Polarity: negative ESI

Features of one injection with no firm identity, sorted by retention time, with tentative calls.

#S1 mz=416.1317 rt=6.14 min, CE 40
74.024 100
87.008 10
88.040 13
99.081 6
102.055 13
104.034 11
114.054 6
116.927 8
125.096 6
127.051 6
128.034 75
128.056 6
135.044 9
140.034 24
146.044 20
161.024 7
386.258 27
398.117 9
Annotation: Candidate ion formulas, none certain: C14H27NO11P- (score 0.64, explains 86%); C16H22N3O10- (score 0.29, explains 86%). The first would be C14H28NO11P as [M-H]-. If C14H27NO11P-: fragment formulas: 398.117 C14H25NO10P-, 161.024 C9H5O3-, 146.044 C5H8NO4-, 140.034 C6H6NO3-, 135.044 C8H7O2-, 128.034 C5H6NO3-, 127.051 C3H12O3P-, 125.096 C8H13O-, 114.054 C5H8NO2-, 104.034 C3H6NO3-, 102.055 C4H8NO2-, 99.081 C6H11O-, 88.040 C3H6NO2-, 87.008 C3H3O3-, 74.024 C2H4NO2-. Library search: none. The spectrum may be mixed.

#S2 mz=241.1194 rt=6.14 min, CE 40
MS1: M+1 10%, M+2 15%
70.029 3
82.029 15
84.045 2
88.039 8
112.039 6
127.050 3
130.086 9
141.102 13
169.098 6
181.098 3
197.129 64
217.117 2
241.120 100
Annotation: Mass differences fit CO2 to 197.129. Candidate ion formulas, none certain: C11H17N2O4- (score 0.65, explains 89%). The first would be C11H18N2O4 as [M-H]-. If C11H17N2O4-: main product ions: 197.129 C10H17N2O2-, 169.098 C8H13N2O2-, 141.102 C7H13N2O-, 130.086 C6H12NO2-, 127.050 C5H7N2O2-, 112.039 C5H6NO2-, 88.039 C3H6NO2-, 82.029 C4H4NO-, 70.029 C3H4NO-. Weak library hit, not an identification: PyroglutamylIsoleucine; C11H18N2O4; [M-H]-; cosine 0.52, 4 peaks.

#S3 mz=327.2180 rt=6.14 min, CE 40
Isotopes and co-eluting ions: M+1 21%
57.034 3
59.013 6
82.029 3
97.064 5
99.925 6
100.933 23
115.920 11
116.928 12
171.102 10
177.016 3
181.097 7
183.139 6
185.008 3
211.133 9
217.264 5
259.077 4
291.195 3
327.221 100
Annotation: Mass differences fit 2 H2O to 291.195. Fragments with one fitting formula: 59.013 C2H3O2-, 57.034 C3H5O-. No formula scored well. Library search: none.

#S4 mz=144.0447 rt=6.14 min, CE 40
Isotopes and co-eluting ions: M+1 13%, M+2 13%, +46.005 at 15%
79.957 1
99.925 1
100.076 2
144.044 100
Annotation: Ion formula probably C9H6NO-. A better scan would help confirm this.

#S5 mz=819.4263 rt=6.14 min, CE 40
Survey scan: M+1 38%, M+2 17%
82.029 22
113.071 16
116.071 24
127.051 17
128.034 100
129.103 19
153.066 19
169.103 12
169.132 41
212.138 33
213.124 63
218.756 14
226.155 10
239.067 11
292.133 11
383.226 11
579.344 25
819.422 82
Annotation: Likely formula C38H60N8O12 ([M-H]-, ion C38H59N8O12-). Likely class: Polypeptides. Confidence 0.74.
Assigned peaks: 82.029 C4H4NO-; 113.071 C5H9N2O-; 116.071 C5H10NO2-; 127.051 C5H7N2O2-; 128.034 C5H6NO3-; 129.103 C6H13N2O-; 153.066 C7H9N2O2-; 169.132 C9H17N2O-; 212.138 C10H18N3O2-; 213.124 C10H17N2O3-; 226.155 C11H20N3O2-; 819.422 C38H59N8O12- precursor

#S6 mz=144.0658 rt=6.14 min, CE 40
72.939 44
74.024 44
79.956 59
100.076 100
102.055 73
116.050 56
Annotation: Likely formula C6H11NO3 ([M-H]-, ion C6H10NO3-). Confidence 0.72. The spectrum may be mixed.
Possible structures for C6H11NO3 [M-H]- (probability): 4-acetamidobutanoate, CC(=O)NCCCC(=O)O 38%; 2-acetamidobutanoic acid, CCC(NC(C)=O)C(=O)O 16%; other 46%
Assigned peaks: 74.024 C2H4NO2-; 100.076 C5H10NO-; 102.055 C4H8NO2-

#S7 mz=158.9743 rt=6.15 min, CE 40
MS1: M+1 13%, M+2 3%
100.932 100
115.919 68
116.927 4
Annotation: Reads as inorganic or metal-containing ion. Confidence 0.80.

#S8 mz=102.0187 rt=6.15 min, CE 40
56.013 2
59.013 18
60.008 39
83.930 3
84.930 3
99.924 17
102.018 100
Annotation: Ion formula probably C3H4NO3-. Confidence 0.83. The spectrum may be mixed.
Assigned peaks: 56.013 C2H2NO-; 59.013 C2H3O2-; 60.008 CH2NO2-; 102.018 C3H4NO3- precursor

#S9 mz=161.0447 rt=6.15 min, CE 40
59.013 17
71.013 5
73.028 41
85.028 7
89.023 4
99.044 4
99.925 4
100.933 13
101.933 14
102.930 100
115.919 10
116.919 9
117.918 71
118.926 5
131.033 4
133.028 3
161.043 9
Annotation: Ion formula probably C6H9O5-. Some main peaks are unassigned, so the spectrum may be mixed. The spectrum may be mixed.

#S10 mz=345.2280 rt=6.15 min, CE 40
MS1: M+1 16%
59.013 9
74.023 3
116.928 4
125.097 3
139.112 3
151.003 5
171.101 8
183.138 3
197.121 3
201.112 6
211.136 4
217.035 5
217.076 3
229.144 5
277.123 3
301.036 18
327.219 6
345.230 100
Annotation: Fragments with one fitting formula: 125.097 C8H13O-, 74.023 C2H4NO2-, 59.013 C2H3O2-. Possible markers: 74.023 (glycinate). No formula scored well. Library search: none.

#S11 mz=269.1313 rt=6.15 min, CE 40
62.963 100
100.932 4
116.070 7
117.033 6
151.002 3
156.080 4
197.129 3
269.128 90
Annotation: Ion formula probably C14H22O3P-. Confidence 0.78. The spectrum may be mixed.

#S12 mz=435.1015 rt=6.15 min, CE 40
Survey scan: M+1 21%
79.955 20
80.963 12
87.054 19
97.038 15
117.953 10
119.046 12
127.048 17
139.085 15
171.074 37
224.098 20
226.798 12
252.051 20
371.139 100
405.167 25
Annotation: Tentatively Cc1cc(C)c(Nc2cc(S(=O)(=O)O)c(N)c3c2C(=O)c2ccccc2C3=O)c(C)c1 (C23H20N2O5S, [M-H]-). Likely class: Anthracenes. Confidence 0.54.
Possible structures for C23H20N2O5S [M-H]- (probability): Cc1cc(C)c(Nc2cc(S(=O)(=O)O)c(N)c3c2C(=O)c2ccccc2C3=O)c(C)c1 54%; other 46%
Assigned peaks: 80.963 HO3S-; 119.046 C3H7N2O3-; 371.139 C23H19N2O3-

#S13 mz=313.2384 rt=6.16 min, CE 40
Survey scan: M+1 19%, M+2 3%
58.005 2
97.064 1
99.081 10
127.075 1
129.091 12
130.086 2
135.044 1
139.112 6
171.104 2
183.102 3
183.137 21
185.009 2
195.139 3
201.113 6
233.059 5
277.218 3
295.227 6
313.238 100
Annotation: Likely formula C18H34O4 ([M-H]-, ion C18H33O4-). Likely class: Fatty Acyls. Confidence 0.99.
Assigned peaks: 97.064 C6H9O-; 99.081 C6H11O-; 127.075 C7H11O2-; 129.091 C7H13O2-; 135.044 C8H7O2-; 139.112 C9H15O-; 183.102 C10H15O3-; 183.137 C11H19O2-; 195.139 C12H19O2-; 201.113 C10H17O4-; 295.227 C18H31O3-; 313.238 C18H33O4- precursor

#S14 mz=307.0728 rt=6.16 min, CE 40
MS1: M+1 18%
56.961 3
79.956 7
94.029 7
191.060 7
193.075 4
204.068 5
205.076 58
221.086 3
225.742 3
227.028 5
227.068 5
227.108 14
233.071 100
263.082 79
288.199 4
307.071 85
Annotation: [M-H]- of C17H12N2O4, probably Flazin, O=C(O)c1cc2c([nH]c3ccccc32)c(-c2ccc(CO)o2)n1. Likely class: Harmala alkaloids. Confidence 0.74.
Possible structures for C17H12N2O4 [M-H]- (probability): Flazin, O=C(O)c1cc2c([nH]c3ccccc32)c(-c2ccc(CO)o2)n1 74%; other 26%
Assigned peaks: 94.029 C5H4NO-; 191.060 C13H7N2-; 205.076 C14H9N2-; 233.071 C15H9N2O-; 263.082 C16H11N2O2-; 307.071 C17H11N2O4- precursor

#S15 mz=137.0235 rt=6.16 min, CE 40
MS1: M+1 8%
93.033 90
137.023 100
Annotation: Tentatively Salicylic acid, O=C(O)c1ccccc1O (C7H6O3, [M-H]-). Confidence 0.52.
Possible structures for C7H6O3 [M-H]- (probability): Salicylic acid, O=C(O)c1ccccc1O 52%; 4-Hydroxybenzoic acid, O=C(O)c1ccc(O)cc1 14%; O=C(O)C1=CC(=CO)C=C1 7%; 3-hydroxybenzoic acid, O=C(O)c1cccc(O)c1 6%; other 21%
Assigned peaks: 93.033 C6H5O-; 137.023 C7H5O3- precursor

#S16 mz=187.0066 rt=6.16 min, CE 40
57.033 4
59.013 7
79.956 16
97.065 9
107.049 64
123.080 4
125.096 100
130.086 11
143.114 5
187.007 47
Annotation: Likely formula C7H8O4S ([M-H]-, ion C7H7O4S-). The spectrum may be mixed.

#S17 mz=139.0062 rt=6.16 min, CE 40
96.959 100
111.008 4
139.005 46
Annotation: Likely formula C3H8O4S ([M-H]-, ion C3H7O4S-). A better scan would help confirm this. Confidence 0.73.
Possible structures for C3H8O4S [M-H]- (probability): propyl hydrogen sulfate, CCCOS(=O)(=O)O 11%; propan-2-yl hydrogen sulfate, CC(C)OS(=O)(=O)O 6%; 3-hydroxypropane-1-sulfonic acid, O=S(=O)(O)CCCO 3%; other 80%
Assigned peaks: 96.959 HO4S-; 139.005 C3H7O4S- precursor

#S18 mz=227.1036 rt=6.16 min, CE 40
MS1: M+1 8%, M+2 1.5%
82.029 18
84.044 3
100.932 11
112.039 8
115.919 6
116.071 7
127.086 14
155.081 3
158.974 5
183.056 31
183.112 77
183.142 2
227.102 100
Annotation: [M-H]- of C10H16N2O4; probably Pyroglutamylvaline, CC(C)C(NC(=O)C1CCC(=O)N1)C(=O)O or a near isomer. Likely class: Carboxylic acids and derivatives. Confidence 0.75.
Possible structures for C10H16N2O4 [M-H]- (probability): Pyroglutamylvaline, CC(C)C(NC(=O)C1CCC(=O)N1)C(=O)O 75%; 2-[(5-oxopyrrolidine-2-carbonyl)amino]pentanoic acid, CCCC(NC(=O)C1CCC(=O)N1)C(=O)O 4%; other 21%
Assigned peaks: 82.029 C4H4NO-; 112.039 C5H6NO2-; 116.071 C5H10NO2-; 127.086 C6H11N2O-; 155.081 C7H11N2O2-; 183.112 C9H15N2O2-; 227.102 C10H15N2O4- precursor

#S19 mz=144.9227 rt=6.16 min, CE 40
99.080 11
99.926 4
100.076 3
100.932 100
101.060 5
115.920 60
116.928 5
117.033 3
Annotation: Reads as inorganic or metal-containing ion. Confidence 0.80.

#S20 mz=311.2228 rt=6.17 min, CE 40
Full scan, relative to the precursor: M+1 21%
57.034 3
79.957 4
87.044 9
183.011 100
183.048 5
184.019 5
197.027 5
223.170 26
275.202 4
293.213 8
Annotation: The ion is C18H31O4-.

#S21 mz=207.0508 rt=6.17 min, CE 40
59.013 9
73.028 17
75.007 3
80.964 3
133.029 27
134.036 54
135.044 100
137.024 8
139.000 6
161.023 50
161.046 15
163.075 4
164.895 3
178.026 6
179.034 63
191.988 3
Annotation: Ion formula probably C7H11O7-. Another ion of the same compound would help confirm this. The spectrum may be mixed.

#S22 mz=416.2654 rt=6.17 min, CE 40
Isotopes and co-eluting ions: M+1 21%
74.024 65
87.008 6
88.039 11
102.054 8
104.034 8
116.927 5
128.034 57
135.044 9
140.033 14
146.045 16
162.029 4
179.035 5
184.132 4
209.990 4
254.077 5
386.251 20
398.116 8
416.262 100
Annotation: Ion formula probably C21H38NO7-. Confidence 0.68.
Assigned peaks: 74.024 C2H4NO2-; 87.008 C3H3O3-; 88.039 C3H6NO2-; 102.054 C4H8NO2-; 104.034 C3H6NO3-; 128.034 C5H6NO3-; 135.044 C8H7O2-; 140.033 C6H6NO3-; 146.045 C5H8NO4-; 184.132 C10H18NO2-; 386.251 C20H36NO6-; 416.262 C21H38NO7- precursor

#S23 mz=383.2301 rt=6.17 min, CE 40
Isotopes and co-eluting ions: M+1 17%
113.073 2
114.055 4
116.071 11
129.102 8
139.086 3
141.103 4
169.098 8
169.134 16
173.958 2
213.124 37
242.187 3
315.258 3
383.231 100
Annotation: Fragments with one fitting formula: 169.134 C9H17N2O-, 116.071 C5H10NO2-, 114.055 C5H8NO2-. Candidate ion formulas, none certain: C18H31N4O5- (score 0.34, explains 85%); C23H31N2O3- (score 0.09, explains 85%). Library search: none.

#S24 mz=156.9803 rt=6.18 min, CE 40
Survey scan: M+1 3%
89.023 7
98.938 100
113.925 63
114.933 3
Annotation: Reads as inorganic or metal-containing ion. Confidence 0.80.

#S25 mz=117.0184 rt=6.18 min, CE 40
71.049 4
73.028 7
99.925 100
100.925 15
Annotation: The ion is C4H5O4-. The spectrum may be mixed.
